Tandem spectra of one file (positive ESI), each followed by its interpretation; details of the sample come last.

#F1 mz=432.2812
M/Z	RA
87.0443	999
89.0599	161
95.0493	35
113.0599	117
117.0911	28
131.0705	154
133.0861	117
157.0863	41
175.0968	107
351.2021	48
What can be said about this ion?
Likely Nonaethylene glycol, OCCOCCOCCOCCOCCOCCOCCOCCOCCO (C18H38O10, [M+NH4]+). Confidence 0.79. RT = 271 s.
Peak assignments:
m/z 87.0443 C4H7O2+
m/z 89.0599 C4H9O2+ (piece *CCOCCO)
m/z 113.0599 C6H9O2+
m/z 131.0705 C6H11O3+
m/z 157.0863 C8H13O3+
m/z 175.0968 C8H15O4+
m/z 351.2021 C16H31O8+
Chance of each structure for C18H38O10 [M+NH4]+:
Nonaethylene glycol, OCCOCCOCCOCCOCCOCCOCCOCCOCCO 79%
not listed 21%

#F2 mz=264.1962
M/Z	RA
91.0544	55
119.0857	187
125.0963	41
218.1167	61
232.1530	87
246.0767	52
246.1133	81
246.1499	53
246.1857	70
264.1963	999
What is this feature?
The ion is C16H26NO2+. RT = 292 s

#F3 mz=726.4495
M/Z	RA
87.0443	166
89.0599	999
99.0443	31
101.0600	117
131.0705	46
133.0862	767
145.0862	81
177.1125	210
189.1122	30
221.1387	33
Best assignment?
Likely formula C31H64O17 ([M+NH4]+, ion C31H68NO17+). Confidence 0.81. RT = 279 s.
Peak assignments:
m/z 87.0443 C4H7O2+
m/z 89.0599 C4H9O2+
m/z 101.0600 C5H9O2+
m/z 131.0705 C6H11O3+
m/z 145.0862 C7H13O3+
m/z 177.1125 C8H17O4+
Chance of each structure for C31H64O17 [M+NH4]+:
OCCOCCOCCOCCOCCOCCOCCOCC(O)COCCOCCOCCOCCOCCOCCOCCO (in silico) 7%
OCCOCCOCCOCCOCCOCCOCCOCCOCC(O)COCCOCCOCCOCCOCCOCCO (in silico) 3%
not listed 90%

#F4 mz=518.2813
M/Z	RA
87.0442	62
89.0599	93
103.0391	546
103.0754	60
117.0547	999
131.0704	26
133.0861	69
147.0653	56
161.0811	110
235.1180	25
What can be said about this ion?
[M+NH4]+ of C21H40O13; best candidate, uncertain: COC(=O)COCCOCCOCCOCCOCCOCCOCCOCCOCC(=O)O. Likely class: Carboxylic acids and derivatives. Confidence 0.67. RT = 293 s.
Peak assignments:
m/z 87.0442 C4H7O2+
m/z 89.0599 C4H9O2+
m/z 103.0391 C4H7O3+
m/z 103.0754 C5H11O2+
m/z 117.0547 C5H9O3+
m/z 147.0653 C6H11O4+
m/z 161.0811 C7H13O4+
Chance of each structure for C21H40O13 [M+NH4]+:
COC(=O)COCCOCCOCCOCCOCCOCCOCCOCCOCC(=O)O 67%
not listed 33%

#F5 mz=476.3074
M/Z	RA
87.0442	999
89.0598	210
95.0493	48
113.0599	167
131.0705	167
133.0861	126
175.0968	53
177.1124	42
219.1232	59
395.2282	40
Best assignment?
Likely decaethylene glycol, OCCOCCOCCOCCOCCOCCOCCOCCOCCOCCO (C20H42O11, [M+NH4]+). Confidence 0.73. RT = 283 s.
Peak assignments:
m/z 87.0442 C4H7O2+
m/z 89.0598 C4H9O2+ (piece *CCOCCO)
m/z 95.0493 C6H7O+
m/z 113.0599 C6H9O2+
m/z 131.0705 C6H11O3+
m/z 175.0968 C8H15O4+
m/z 177.1124 C8H17O4+ (piece *CCOCCOCCOCCO)
m/z 219.1232 C10H19O5+
m/z 395.2282 C18H35O9+
Chance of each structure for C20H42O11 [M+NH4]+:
decaethylene glycol, OCCOCCOCCOCCOCCOCCOCCOCCOCCOCCO 73%
COC(COCCOCCOCCOCCOCCOCCOCCOCCO)OC 3%
not listed 24%

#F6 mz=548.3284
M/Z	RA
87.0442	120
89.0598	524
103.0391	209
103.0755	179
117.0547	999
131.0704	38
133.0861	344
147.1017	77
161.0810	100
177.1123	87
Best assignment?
Likely COC(=O)COCCOCCOCCOCCOCCOCCOCCOCCOCCOCCO (C23H46O13, [M+NH4]+). Likely class: Carboxylic acids and derivatives. Confidence 0.72. RT = 294 s.
Peak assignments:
m/z 87.0442 C4H7O2+
m/z 89.0598 C4H9O2+ (piece *CCOCCO)
m/z 103.0391 C4H7O3+
m/z 103.0755 C5H11O2+
m/z 117.0547 C5H9O3+
m/z 147.1017 C7H15O3+
m/z 161.0810 C7H13O4+
m/z 177.1123 C8H17O4+ (piece *CCOCCOCCOCCO)
Chance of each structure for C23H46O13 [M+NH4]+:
COC(=O)COCCOCCOCCOCCOCCOCCOCCOCCOCCOCCO 72%
O=C(O)CCOCCOCCOCCOCCOCCOCCOCCOCCOCCOCCO 4%
not listed 24%

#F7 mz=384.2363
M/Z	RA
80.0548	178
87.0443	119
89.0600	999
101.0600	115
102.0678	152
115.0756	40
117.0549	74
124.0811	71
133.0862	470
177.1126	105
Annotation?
Small ions: 117.0549 C5H9O3+, 101.0600 C5H9O2+, 89.0600 C4H9O2+, 87.0443 C4H7O2+. Often a marker: 89.0600 (polyethylene glycol unit); isomers are possible. RT = 283 s

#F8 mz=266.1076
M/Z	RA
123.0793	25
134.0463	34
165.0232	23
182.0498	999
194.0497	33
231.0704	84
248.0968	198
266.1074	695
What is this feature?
Likely CSc1nc(NCC=C(C)CO)c2[nH]cnc2n1 (C11H15N5OS, [M+H]+). Confidence 0.80. RT = 289 s.
Peak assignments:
m/z 182.0498 C6H8N5S+ (piece *Nc1nc(SC)nc2nc[nH]c12)
m/z 231.0704 C11H11N4S+
m/z 248.0968 C11H14N5S+
m/z 266.1074 C11H16N5OS+ (precursor)
Chance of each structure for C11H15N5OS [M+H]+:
CSc1nc(NCC=C(C)CO)c2[nH]cnc2n1 80%
not listed 20%

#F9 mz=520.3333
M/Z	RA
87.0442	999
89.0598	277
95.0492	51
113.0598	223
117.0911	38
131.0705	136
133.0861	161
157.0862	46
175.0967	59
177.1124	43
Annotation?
Likely undecaethylene glycol, OCCOCCOCCOCCOCCOCCOCCOCCOCCOCCOCCO (C22H46O12, [M+NH4]+). Likely class: Organooxygen compounds. Confidence 0.71. RT = 294 s.
Peak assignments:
m/z 87.0442 C4H7O2+
m/z 89.0598 C4H9O2+ (piece *CCOCCO)
m/z 95.0492 C6H7O+
m/z 113.0598 C6H9O2+
m/z 131.0705 C6H11O3+
m/z 157.0862 C8H13O3+
m/z 175.0967 C8H15O4+
m/z 177.1124 C8H17O4+ (piece *CCOCCOCCOCCO)
Chance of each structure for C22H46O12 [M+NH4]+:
undecaethylene glycol, OCCOCCOCCOCCOCCOCCOCCOCCOCCOCCOCCO 71%
not listed 29%

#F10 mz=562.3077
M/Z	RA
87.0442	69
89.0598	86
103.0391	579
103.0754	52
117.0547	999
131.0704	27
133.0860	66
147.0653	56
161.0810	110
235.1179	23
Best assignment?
[M+NH4]+ of C23H44O14; best candidate, uncertain: COC(=O)COCCOCCOCCOCCOCCOCCOCCOCCOCCOCC(=O)O. Confidence 0.63. RT = 302 s.
Peak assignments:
m/z 87.0442 C4H7O2+
m/z 89.0598 C4H9O2+
m/z 103.0391 C4H7O3+
m/z 103.0754 C5H11O2+
m/z 117.0547 C5H9O3+
m/z 147.0653 C6H11O4+
m/z 161.0810 C7H13O4+
Chance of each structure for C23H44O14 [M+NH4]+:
COC(=O)COCCOCCOCCOCCOCCOCCOCCOCCOCCOCC(=O)O 63%
not listed 37%

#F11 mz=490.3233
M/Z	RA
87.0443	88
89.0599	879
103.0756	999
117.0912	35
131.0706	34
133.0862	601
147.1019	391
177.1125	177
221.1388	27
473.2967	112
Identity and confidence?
Likely COCCOCCOCCOCCOCCOCCOCCOCCOCCOCCO (C21H44O11, [M+NH4]+). Confidence 0.75. RT = 279 s.
Peak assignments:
m/z 87.0443 C4H7O2+
m/z 89.0599 C4H9O2+
m/z 103.0756 C5H11O2+ (piece *CCOCCOC)
m/z 147.1019 C7H15O3+ (piece *CCOCCOCCOC)
m/z 177.1125 C8H17O4+
m/z 473.2967 C21H45O11+
Chance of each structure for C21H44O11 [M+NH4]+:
COCCOCCOCCOCCOCCOCCOCCOCCOCCOCCO 75%
not listed 25%

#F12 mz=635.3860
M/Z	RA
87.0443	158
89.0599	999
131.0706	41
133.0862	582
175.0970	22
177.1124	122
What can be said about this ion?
Likely HO-PEG14-OH, OCCOCCOCCOCCOCCOCCOCCOCCOCCOCCOCCOCCOCCOCCO (C28H58O15, [M+H]+). Confidence 0.83. RT = 284 s.
Peak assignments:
m/z 87.0443 C4H7O2+
m/z 89.0599 C4H9O2+ (piece *CCOCCO)
m/z 131.0706 C6H11O3+
m/z 177.1124 C8H17O4+ (piece *CCOCCOCCOCCO)
Chance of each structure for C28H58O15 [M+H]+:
HO-PEG14-OH, OCCOCCOCCOCCOCCOCCOCCOCCOCCOCCOCCOCCOCCOCCO 83%
not listed 17%

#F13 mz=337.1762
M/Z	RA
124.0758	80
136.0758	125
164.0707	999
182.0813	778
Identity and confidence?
Likely formula C17H24N2O5 ([M+H]+, ion C17H25N2O5+). A better scan would help confirm this. Confidence 0.76. RT = 300 s.
Peak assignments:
m/z 124.0758 C7H10NO+
m/z 136.0758 C8H10NO+
m/z 164.0707 C9H10NO2+
m/z 182.0813 C9H12NO3+

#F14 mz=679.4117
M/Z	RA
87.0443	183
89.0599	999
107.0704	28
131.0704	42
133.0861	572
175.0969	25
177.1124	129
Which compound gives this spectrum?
Likely HO-PEG15-OH, OCCOCCOCCOCCOCCOCCOCCOCCOCCOCCOCCOCCOCCOCCOCCO (C30H62O16, [M+H]+). Likely class: Organooxygen compounds. Confidence 0.86. RT = 292 s.
Peak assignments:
m/z 87.0443 C4H7O2+
m/z 89.0599 C4H9O2+ (piece *CCOCCO)
m/z 131.0704 C6H11O3+
m/z 177.1124 C8H17O4+ (piece *CCOCCOCCOCCO)
Chance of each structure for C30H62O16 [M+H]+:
HO-PEG15-OH, OCCOCCOCCOCCOCCOCCOCCOCCOCCOCCOCCOCCOCCOCCOCCO 86%
not listed 14%

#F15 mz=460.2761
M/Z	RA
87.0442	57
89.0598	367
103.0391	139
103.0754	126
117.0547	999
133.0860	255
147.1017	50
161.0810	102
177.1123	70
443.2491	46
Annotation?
Likely COC(=O)COCCOCCOCCOCCOCCOCCOCCOCCO (C19H38O11, [M+NH4]+). Likely class: Carboxylic acids and derivatives. Confidence 0.73. RT = 272 s.
Peak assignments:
m/z 87.0442 C4H7O2+
m/z 89.0598 C4H9O2+ (piece *CCOCCO)
m/z 103.0391 C4H7O3+
m/z 103.0754 C5H11O2+
m/z 117.0547 C5H9O3+
m/z 147.1017 C7H15O3+
m/z 161.0810 C7H13O4+
m/z 177.1123 C8H17O4+ (piece *CCOCCOCCOCCO)
m/z 443.2491 C19H39O11+
Chance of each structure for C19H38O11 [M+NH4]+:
COC(=O)COCCOCCOCCOCCOCCOCCOCCOCCO 73%
O=C(O)CCOCCOCCOCCOCCOCCOCCOCCOCCO 5%
not listed 22%

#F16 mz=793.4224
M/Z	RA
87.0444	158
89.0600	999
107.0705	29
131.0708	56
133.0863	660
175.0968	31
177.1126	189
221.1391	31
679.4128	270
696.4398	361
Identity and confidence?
Small ions: 131.0708 C6H11O3+, 89.0600 C4H9O2+, 87.0444 C4H7O2+. Often a marker: 89.0600 (polyethylene glycol unit); isomers are possible. RT = 270 s

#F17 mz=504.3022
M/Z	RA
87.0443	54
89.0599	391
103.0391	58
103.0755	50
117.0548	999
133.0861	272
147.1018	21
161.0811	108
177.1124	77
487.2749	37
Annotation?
Likely COC(=O)COCCOCCOCCOCCOCCOCCOCCOCCOCCO (C21H42O12, [M+NH4]+). Confidence 0.78. RT = 285 s.
Peak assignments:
m/z 87.0443 C4H7O2+
m/z 89.0599 C4H9O2+ (piece *CCOCCO)
m/z 103.0391 C4H7O3+
m/z 103.0755 C5H11O2+
m/z 117.0548 C5H9O3+
m/z 161.0811 C7H13O4+
m/z 177.1124 C8H17O4+ (piece *CCOCCOCCOCCO)
Chance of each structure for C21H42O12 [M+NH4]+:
COC(=O)COCCOCCOCCOCCOCCOCCOCCOCCOCCO 78%
not listed 22%

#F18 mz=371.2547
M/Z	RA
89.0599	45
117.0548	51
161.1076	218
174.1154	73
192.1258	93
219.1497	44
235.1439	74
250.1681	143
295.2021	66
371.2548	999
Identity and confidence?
Candidate ion formulas, none certain: C19H35N2O5+ (score 0.60, explains 89%). If right, neutral C19H34N2O5, [M+H]+. Under C19H35N2O5+: main product ions: 295.2021 C16H27N2O3+, 161.1076 C10H13N2+, 117.0548 C5H9O3+. RT = 294 s

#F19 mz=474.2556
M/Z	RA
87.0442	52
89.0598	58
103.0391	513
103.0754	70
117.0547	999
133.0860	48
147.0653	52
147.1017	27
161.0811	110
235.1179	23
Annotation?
Likely COC(=O)COCCOCCOCCOCCOCCOCCOCCOCC(=O)O (C19H36O12, [M+NH4]+). Confidence 0.72. RT = 279 s.
Peak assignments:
m/z 87.0442 C4H7O2+
m/z 89.0598 C4H9O2+
m/z 103.0391 C4H7O3+
m/z 103.0754 C5H11O2+
m/z 117.0547 C5H9O3+ (piece *CCOCC(=O)OC)
m/z 147.0653 C6H11O4+
m/z 161.0811 C7H13O4+ (piece *CCOCCOCC(=O)OC)
Chance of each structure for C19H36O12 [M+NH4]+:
COC(=O)COCCOCCOCCOCCOCCOCCOCCOCC(=O)O 72%
not listed 28%

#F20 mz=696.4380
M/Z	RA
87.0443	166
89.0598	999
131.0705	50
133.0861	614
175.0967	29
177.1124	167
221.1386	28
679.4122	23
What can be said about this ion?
Likely HO-PEG15-OH, OCCOCCOCCOCCOCCOCCOCCOCCOCCOCCOCCOCCOCCOCCOCCO (C30H62O16, [M+NH4]+). Confidence 0.89. RT = 292 s.
Peak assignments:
m/z 87.0443 C4H7O2+
m/z 89.0598 C4H9O2+ (piece *CCOCCO)
m/z 131.0705 C6H11O3+
m/z 177.1124 C8H17O4+ (piece *CCOCCOCCOCCO)
Chance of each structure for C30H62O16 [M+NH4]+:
HO-PEG15-OH, OCCOCCOCCOCCOCCOCCOCCOCCOCCOCCOCCOCCOCCOCCOCCO 89%
not listed 11%

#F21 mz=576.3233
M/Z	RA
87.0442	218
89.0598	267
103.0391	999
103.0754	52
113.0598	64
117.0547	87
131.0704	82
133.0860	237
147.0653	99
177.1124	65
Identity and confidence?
Likely formula C24H46O14 ([M+NH4]+, ion C24H50NO14+). Likely class: Carboxylic acids and derivatives. Confidence 0.83. RT = 296 s.
Peak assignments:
m/z 87.0442 C4H7O2+
m/z 89.0598 C4H9O2+
m/z 103.0391 C4H7O3+
m/z 103.0754 C5H11O2+
m/z 113.0598 C6H9O2+
m/z 117.0547 C5H9O3+
m/z 131.0704 C6H11O3+
m/z 147.0653 C6H11O4+
m/z 177.1124 C8H17O4+
Chance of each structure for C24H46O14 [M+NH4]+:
COC(=O)CCOCCOCCOCCOCCOCCOCCOCCOCCOCCOCC(=O)O 27%
O=CCOCCOCCOCCOCCOCCOCCOCCOCCOCCOCCOCC(=O)O 14%
CC(=O)OCCOCCOCCOCCOCCOCCOCCOCCOCCOCCOCC(=O)O 14%
COC(=O)COCCOCCOCCOCCOCCOCCOCCOCCOCCOCC(=O)OC 4%
not listed 41%

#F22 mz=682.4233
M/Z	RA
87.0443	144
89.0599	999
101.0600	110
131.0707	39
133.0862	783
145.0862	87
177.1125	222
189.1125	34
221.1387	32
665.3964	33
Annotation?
Likely formula C29H60O16 ([M+NH4]+, ion C29H64NO16+). Confidence 0.79. RT = 270 s.
Peak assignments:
m/z 87.0443 C4H7O2+
m/z 89.0599 C4H9O2+
m/z 101.0600 C5H9O2+
m/z 145.0862 C7H13O3+
m/z 177.1125 C8H17O4+
Chance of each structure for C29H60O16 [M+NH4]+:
OCCOCCOCCOCCOCCOCCOCCOCC(O)COCCOCCOCCOCCOCCOCCO (in silico) 9%
COC(O)COCCOCCOCCOCCOCCOCCOCCOCCOCCOCCOCCOCCOCCO 5%
OCCOCCOCCOCCOCCOCCOCC(O)CC(O)COCCOCCOCCOCCOCCOCCO (in silico) 3%
not listed 83%

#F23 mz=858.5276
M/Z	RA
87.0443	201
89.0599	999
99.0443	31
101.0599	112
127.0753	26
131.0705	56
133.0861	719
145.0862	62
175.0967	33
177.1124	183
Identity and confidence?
Tentative composition C37H80NO20+. Confidence 0.69. RT = 298 s.
Peak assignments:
m/z 87.0443 C4H7O2+
m/z 89.0599 C4H9O2+
m/z 101.0599 C5H9O2+
m/z 131.0705 C6H11O3+
m/z 145.0862 C7H13O3+
m/z 177.1124 C8H17O4+

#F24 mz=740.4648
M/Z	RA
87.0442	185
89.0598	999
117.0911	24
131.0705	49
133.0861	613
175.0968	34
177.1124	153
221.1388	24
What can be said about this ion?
Likely HO-PEG16-OH, OCCOCCOCCOCCOCCOCCOCCOCCOCCOCCOCCOCCOCCOCCOCCOCCO (C32H66O17, [M+NH4]+). Confidence 0.84. RT = 299 s.
Peak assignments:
m/z 87.0442 C4H7O2+
m/z 89.0598 C4H9O2+ (piece *CCOCCO)
m/z 131.0705 C6H11O3+
m/z 177.1124 C8H17O4+ (piece *CCOCCOCCOCCO)
Chance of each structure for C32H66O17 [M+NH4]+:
HO-PEG16-OH, OCCOCCOCCOCCOCCOCCOCCOCCOCCOCCOCCOCCOCCOCCOCCOCCO 84%
not listed 16%

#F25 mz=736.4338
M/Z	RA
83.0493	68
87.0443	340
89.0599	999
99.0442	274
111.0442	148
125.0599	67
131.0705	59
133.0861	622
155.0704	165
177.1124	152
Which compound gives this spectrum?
Likely formula C32H62O17 ([M+NH4]+, ion C32H66NO17+). Confidence 0.88. RT = 290 s.
Peak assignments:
m/z 83.0493 C5H7O+
m/z 87.0443 C4H7O2+
m/z 89.0599 C4H9O2+
m/z 99.0442 C5H7O2+
m/z 111.0442 C6H7O2+
m/z 125.0599 C7H9O2+
m/z 131.0705 C6H11O3+
m/z 155.0704 C8H11O3+
m/z 177.1124 C8H17O4+
Chance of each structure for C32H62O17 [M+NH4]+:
OCCOCCOCCOCCOCCOCCOCCOC1COC2C(OCCOCCOCCOCCOCCOCCO)COC12 (in silico) 12%
not listed 88%

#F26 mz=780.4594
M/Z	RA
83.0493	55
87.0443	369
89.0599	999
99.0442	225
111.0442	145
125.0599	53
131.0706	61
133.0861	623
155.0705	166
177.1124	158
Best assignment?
Small ions: 155.0705 C8H11O3+, 131.0706 C6H11O3+, 125.0599 C7H9O2+, 111.0442 C6H7O2+, 99.0442 C5H7O2+, 89.0599 C4H9O2+, 87.0443 C4H7O2+, 83.0493 C5H7O+. Often a marker: 89.0599 (polyethylene glycol unit); isomers are possible. RT = 298 s

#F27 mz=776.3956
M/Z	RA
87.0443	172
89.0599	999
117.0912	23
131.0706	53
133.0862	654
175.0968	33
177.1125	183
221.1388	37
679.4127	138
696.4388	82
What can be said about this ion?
[M+NH4]+ of C30H62O19S; best candidate, uncertain: O=S(=O)(O)OCCOCCOCCOCCOCCOCCOCCOCCOCCOCCOCCOCCOCCOCCOCCO. Confidence 0.52. RT = 269 s.
Peak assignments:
m/z 87.0443 C4H7O2+
m/z 89.0599 C4H9O2+
m/z 131.0706 C6H11O3+
m/z 177.1125 C8H17O4+
m/z 679.4127 C30H63O16+
Chance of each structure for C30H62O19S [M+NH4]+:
O=S(=O)(O)OCCOCCOCCOCCOCCOCCOCCOCCOCCOCCOCCOCCOCCOCCOCCO 52%
not listed 48%

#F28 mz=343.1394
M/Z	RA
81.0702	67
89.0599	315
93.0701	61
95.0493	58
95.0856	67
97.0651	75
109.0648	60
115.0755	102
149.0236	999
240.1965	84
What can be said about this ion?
Tentative composition C16H23O8+. Confidence 0.65. RT = 295 s.
Peak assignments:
m/z 81.0702 C6H9+
m/z 89.0599 C4H9O2+
m/z 93.0701 C7H9+
m/z 95.0493 C6H7O+
m/z 95.0856 C7H11+
m/z 97.0651 C6H9O+
m/z 109.0648 C7H9O+
m/z 115.0755 C6H11O2+
m/z 149.0236 C8H5O3+

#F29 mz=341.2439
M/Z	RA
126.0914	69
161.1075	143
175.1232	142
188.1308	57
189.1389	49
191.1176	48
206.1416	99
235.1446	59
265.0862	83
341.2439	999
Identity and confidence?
Tentatively CC(O)CN(CC(C)O)c1cccc(N(CC(C)O)CC(C)O)c1 or a related isomer (C18H32N2O4, [M+H]+). Confidence 0.50. RT = 297 s.
Peak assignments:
m/z 126.0914 C7H12NO+
m/z 161.1075 C10H13N2+
m/z 175.1232 C11H15N2+
m/z 206.1416 C12H18N2O+•
m/z 341.2439 C18H33N2O4+ (precursor)
Chance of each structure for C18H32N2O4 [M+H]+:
CC(O)CN(CC(C)O)c1cccc(N(CC(C)O)CC(C)O)c1 29%
CC(O)CN(CC(C)O)c1ccc(N(CC(C)O)CC(C)O)cc1 5%
not listed 66%

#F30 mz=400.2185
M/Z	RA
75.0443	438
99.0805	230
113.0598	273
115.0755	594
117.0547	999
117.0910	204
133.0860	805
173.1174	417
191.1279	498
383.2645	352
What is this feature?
Tentative composition C16H34NO10+. Confidence 0.72. RT = 301 s.
Peak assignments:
m/z 75.0443 C3H7O2+
m/z 99.0805 C6H11O+
m/z 113.0598 C6H9O2+
m/z 115.0755 C6H11O2+
m/z 117.0547 C5H9O3+
m/z 117.0910 C6H13O2+
m/z 173.1174 C9H17O3+
m/z 191.1279 C9H19O4+
Chance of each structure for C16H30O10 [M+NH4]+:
COC(=O)COCCOCCOCCOCCOCCOCC(=O)OC 30%
O=C(O)CCOCCOCCOCCOCCOCCOCCC(=O)O 26%
not listed 44%

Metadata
Source given for the study: environmental samples
Mass spectrometer: Q Exactive
Material: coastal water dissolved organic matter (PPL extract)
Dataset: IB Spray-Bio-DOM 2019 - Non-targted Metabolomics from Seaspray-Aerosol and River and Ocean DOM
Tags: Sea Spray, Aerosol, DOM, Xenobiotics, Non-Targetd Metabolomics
